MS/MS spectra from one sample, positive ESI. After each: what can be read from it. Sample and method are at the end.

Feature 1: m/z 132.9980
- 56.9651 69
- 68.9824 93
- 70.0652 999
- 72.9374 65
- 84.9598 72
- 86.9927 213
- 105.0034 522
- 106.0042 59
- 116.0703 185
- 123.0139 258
Probably not a sample metabolite as such: magnesium adduct ion, MgC2H5O5+. (p = 0.75). Retention time: 36 s. Energy setting: 40.

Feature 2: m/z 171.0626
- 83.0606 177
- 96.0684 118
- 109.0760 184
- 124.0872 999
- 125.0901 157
No annotation. The spectrum may be mixed. Retention time: 44 s. Energy setting: 40.

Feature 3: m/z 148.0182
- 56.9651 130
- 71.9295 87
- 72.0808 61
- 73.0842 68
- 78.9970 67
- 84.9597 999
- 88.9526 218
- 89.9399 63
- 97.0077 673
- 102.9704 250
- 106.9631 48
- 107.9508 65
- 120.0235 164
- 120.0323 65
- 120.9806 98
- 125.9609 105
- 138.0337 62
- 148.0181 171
Mass differences fit CO to 120.0235. Retention time: 34 s. Energy setting: 40.

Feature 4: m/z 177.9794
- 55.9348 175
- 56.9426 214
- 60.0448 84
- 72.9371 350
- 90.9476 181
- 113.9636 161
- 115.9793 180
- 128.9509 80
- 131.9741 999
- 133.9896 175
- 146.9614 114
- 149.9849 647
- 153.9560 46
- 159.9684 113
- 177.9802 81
Likely inorganic or metal-containing ion. (p = 0.80). Retention time: 24 s. Energy setting: 40.

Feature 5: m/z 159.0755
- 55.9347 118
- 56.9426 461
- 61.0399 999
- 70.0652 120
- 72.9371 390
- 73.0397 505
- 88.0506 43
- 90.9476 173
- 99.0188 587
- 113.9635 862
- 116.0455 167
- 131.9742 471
Best ion formula, uncertain: C6H11N2O3+. This ion alone may not settle the call. Much of the strong signal is not assigned to this ion. The spectrum may be mixed. Retention time: 50 s. Energy setting: 40.

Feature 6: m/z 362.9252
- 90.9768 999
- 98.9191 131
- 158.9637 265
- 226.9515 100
Likely inorganic or metal-containing ion. (p = 0.80). Retention time: 40 s. Energy setting: 40.

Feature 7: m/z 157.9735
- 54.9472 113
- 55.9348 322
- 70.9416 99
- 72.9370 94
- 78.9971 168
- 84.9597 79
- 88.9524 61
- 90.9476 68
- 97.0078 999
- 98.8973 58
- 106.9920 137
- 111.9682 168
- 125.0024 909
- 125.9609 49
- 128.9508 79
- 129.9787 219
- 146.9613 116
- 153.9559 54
Likely inorganic or metal-containing ion. A better scan would help confirm this. (p = 0.78) The spectrum may be mixed. Retention time: 35 s. Energy setting: 40.

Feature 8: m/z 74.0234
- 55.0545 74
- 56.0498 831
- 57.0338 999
Ion formula C2H4NO2+; adduct and structure open. May be an in-source fragment. Retention time: 49 s. Energy setting: 40.

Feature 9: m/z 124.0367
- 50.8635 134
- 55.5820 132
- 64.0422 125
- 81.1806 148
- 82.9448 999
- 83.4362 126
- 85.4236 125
Best ion formula, uncertain: C4H7NNaO2+. This ion alone may not settle the call. Much of the strong signal is not assigned to this ion. Retention time: 41 s. Energy setting: 40.

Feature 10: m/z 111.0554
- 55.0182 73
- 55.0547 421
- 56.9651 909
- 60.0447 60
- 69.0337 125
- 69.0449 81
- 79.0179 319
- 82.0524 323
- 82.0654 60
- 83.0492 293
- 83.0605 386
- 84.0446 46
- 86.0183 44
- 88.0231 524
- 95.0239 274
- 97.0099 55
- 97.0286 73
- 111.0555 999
Mass differences fit CO to 83.0605. Best ion formula, uncertain: C5H7N2O+. This ion alone may not settle the call. The spectrum may be mixed. Retention time: 52 s. Energy setting: 40.

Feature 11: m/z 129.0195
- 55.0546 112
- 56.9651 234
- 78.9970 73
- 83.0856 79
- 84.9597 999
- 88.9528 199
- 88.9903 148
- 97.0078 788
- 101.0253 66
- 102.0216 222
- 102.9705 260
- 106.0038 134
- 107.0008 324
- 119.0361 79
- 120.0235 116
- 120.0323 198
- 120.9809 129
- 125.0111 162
Not annotated. The spectrum may be mixed. Retention time: 35 s. Energy setting: 40.

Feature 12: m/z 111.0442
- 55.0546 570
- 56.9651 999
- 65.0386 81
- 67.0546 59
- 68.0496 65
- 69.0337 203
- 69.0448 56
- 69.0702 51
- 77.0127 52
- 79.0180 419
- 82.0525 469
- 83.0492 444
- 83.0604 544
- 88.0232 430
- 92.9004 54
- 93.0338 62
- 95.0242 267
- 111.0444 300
Mass differences fit CO to 83.0492, CH4O to 79.0180, C2H2O to 69.0337. Retention time: 52 s. Energy setting: 40.

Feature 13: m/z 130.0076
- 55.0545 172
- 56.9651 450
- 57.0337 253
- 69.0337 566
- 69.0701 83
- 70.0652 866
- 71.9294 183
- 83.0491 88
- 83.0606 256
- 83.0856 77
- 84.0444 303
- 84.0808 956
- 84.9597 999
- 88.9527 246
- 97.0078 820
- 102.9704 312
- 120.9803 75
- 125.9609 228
No annotation. The spectrum may be mixed. Retention time: 58 s. Energy setting: 40.

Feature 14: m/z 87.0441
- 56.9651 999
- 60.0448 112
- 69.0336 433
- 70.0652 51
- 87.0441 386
Mass differences fit H2O to 69.0336. Best ion formula, uncertain: C4H7O2+. Much of the strong signal is not assigned to this ion. Retention time: 50 s. Energy setting: 40.

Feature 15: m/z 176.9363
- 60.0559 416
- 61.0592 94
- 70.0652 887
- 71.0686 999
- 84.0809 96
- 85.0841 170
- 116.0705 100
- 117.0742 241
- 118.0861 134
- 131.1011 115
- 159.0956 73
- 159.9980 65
Unassigned. Retention time: 43 s. Energy setting: 40.

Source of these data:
Species: Canis lupus familiaris
Mass spectrometer: Thermo Q Exactive Orbitrap
Sample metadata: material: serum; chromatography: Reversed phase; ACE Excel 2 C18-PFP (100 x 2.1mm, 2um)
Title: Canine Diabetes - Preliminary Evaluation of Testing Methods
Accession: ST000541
